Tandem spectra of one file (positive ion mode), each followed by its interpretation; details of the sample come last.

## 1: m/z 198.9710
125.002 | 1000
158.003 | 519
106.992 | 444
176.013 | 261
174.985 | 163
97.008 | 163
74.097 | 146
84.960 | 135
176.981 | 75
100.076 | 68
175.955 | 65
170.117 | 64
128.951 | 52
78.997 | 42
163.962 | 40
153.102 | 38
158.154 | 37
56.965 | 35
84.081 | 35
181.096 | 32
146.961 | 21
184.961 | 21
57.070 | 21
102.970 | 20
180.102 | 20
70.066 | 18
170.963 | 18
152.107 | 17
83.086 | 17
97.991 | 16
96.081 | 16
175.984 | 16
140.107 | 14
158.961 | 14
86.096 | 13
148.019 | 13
Unknown. RT = 358 s

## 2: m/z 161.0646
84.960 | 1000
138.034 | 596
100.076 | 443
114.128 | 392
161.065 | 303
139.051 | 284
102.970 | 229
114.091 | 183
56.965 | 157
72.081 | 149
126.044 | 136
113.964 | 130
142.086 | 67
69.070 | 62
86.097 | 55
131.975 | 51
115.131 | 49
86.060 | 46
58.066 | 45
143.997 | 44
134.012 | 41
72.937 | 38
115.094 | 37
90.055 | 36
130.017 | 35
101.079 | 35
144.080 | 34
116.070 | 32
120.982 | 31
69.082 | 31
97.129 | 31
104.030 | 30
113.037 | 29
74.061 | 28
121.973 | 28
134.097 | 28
Small ions: 69.070 C5H9+. RT = 359 s

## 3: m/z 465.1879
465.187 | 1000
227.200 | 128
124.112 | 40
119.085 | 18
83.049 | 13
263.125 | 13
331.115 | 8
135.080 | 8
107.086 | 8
Ion formula probably C25H30NaO7+. RT = 359 s

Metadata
Instrument: Q Exactive
Sample metadata: blank or medium control
Study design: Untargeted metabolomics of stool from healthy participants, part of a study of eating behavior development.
Method: C18 RP-UHPLC, Q Exactive, positive mode
Data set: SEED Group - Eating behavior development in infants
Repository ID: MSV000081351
